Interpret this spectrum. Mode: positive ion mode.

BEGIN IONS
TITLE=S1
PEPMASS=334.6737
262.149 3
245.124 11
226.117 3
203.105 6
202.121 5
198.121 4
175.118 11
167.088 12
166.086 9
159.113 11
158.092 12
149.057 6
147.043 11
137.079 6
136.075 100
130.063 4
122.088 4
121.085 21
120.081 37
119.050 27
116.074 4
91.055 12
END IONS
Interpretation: Small ions: 120.081 C8H10N+, 91.055 C7H7+. tR 0.5 min.

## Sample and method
Source given for the study: food metagenome
MS platform: maXis
Sample: extract: ethanol-water (19:1); method: C18 reverse phase UHPLC, ESI positive, Bruker maXis impact HD; setting: solid material, frozen; material: Shrimp_cooked_NS_as_to_cooking_method
Study: GFOP - Food - Beverage - Data set 1
Accession: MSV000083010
